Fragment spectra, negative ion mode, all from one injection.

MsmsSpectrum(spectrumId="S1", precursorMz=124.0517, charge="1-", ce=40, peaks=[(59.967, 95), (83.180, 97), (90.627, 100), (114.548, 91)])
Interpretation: Tentative composition C5H6N3O-. This ion alone may not settle the call. Much of the strong signal is not assigned to this ion. tR 8.8 min.

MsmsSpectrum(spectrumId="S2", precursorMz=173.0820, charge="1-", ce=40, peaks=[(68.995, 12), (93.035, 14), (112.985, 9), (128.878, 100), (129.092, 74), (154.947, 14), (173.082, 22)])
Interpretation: Tentative composition C8H13O4-. Much of the strong signal is not assigned to this ion. The spectrum may be mixed. tR 9.0 min.

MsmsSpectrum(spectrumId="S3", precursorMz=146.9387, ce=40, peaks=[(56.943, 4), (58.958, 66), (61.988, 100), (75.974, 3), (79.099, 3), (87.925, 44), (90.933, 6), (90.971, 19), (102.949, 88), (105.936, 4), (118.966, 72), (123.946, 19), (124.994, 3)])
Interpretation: Likely inorganic or metal-containing ion. Estimated probability 0.80. tR 9.1 min.

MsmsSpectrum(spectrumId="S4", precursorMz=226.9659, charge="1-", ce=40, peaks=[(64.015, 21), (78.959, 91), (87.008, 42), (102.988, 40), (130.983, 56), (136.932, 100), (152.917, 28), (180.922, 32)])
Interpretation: Likely inorganic or metal-containing ion. Estimated probability 0.65. The spectrum may be mixed. tR 9.2 min.

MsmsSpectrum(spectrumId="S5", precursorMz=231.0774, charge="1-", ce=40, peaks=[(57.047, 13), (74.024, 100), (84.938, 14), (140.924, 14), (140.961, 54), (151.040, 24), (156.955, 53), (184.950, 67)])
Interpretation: Tentative composition C12H11N2O3-. Much of the strong signal is not assigned to this ion. The spectrum may be mixed. tR 8.9 min.

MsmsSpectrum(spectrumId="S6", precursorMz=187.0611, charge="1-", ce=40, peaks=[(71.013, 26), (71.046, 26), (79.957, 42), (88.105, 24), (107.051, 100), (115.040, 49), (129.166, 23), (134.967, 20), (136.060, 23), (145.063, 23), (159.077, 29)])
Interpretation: Tentative composition C8H11O5-. Much of the strong signal is not assigned to this ion. tR 8.8 min.

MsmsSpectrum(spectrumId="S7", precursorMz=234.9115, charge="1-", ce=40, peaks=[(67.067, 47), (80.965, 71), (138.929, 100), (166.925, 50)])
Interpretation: Likely inorganic or metal-containing ion. Estimated probability 0.65. tR 8.9 min.

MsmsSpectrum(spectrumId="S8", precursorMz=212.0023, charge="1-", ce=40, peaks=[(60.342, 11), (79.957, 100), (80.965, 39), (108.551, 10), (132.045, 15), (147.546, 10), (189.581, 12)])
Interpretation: [M-H]- of C8H7NO4S; best candidate, uncertain: Indoxyl sulfate, O=S(=O)(O)Oc1c[nH]c2ccccc12. Estimated probability 0.64. tR 9.0 min.
Peak assignments: 80.965 HO3S-; 132.045 C8H6NO-
Structure candidates for C8H7NO4S [M-H]-, most likely first: Indoxyl sulfate, O=S(=O)(O)Oc1c[nH]c2ccccc12 (0.64); O=S(=O)(O)Oc1ccc2[nH]ccc2c1 (in silico) (0.03); not listed (0.33)

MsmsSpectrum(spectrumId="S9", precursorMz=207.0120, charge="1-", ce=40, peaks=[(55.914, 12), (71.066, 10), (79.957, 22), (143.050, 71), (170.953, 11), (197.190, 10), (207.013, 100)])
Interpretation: [M-H]- of C10H8O3S; best candidate, uncertain: 2-Naphthalenesulfonic acid, O=S(=O)(O)c1ccc2ccccc2c1. Estimated probability 0.61. The spectrum may be mixed. tR 8.9 min.
Peak assignments: 143.050 C10H7O-; 207.013 C10H7O3S- (precursor)
Structure candidates for C10H8O3S [M-H]-, most likely first: 2-Naphthalenesulfonic acid, O=S(=O)(O)c1ccc2ccccc2c1 (0.61); 1-naphthalenesulfonate, O=S(=O)(O)c1cccc2ccccc12 (0.22); not listed (0.17)

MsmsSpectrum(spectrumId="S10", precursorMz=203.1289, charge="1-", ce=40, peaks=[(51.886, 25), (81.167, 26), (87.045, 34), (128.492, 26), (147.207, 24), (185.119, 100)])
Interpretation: The ion is C10H19O4-. A better scan would help confirm this. Estimated probability 0.96. tR 9.2 min.
Peak assignments: 87.045 C4H7O2-; 185.119 C10H17O3-
Structure candidates for C10H20O4 [M-H]-, most likely first: O=CCCCCC(O)C(O)CCCO (in silico) (0.05); 5,5-dihydroxydecanoic acid, CCCCCC(O)(O)CCCC(=O)O (0.05); not listed (0.90)

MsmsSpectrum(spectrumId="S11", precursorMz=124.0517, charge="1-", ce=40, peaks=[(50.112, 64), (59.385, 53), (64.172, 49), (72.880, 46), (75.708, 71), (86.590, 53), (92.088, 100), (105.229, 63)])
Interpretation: Tentative composition C5H6N3O-. This ion alone may not settle the call. Much of the strong signal is not assigned to this ion. The spectrum may be mixed. tR 9.2 min.

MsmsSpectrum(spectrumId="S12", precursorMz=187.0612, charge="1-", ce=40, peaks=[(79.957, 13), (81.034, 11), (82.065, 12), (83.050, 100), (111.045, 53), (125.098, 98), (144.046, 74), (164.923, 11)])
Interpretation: Tentative composition C8H11O5-. tR 9.2 min.

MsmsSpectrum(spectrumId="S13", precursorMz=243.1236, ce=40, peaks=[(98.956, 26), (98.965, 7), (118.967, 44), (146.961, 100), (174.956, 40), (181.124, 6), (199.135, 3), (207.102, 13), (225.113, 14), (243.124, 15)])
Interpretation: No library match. Formula: undetermined. The spectrum may be mixed. tR 9.2 min.

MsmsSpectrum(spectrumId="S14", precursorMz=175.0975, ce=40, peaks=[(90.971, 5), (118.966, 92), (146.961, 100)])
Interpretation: Likely inorganic or metal-containing ion. Estimated probability 0.80. The spectrum may be mixed. tR 8.9 min.

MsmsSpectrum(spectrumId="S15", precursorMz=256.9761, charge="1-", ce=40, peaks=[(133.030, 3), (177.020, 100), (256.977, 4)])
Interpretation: Likely formula C9H6O7S ([M-H]-, ion C9H5O7S-). Estimated probability 0.85. tR 8.9 min.
Peak assignments: 177.020 C9H5O4-; 256.977 C9H5O7S- (precursor)
Structure candidates for C9H6O7S [M-H]-, most likely first: (7-hydroxy-2-oxochromen-6-yl) hydrogen sulfate, O=c1ccc2cc(OS(=O)(=O)O)c(O)cc2o1 (0.16); not listed (0.84)

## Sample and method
Organism or sample type: Canis lupus familiaris
Mass spectrometer: Thermo Q Exactive Orbitrap
Preparation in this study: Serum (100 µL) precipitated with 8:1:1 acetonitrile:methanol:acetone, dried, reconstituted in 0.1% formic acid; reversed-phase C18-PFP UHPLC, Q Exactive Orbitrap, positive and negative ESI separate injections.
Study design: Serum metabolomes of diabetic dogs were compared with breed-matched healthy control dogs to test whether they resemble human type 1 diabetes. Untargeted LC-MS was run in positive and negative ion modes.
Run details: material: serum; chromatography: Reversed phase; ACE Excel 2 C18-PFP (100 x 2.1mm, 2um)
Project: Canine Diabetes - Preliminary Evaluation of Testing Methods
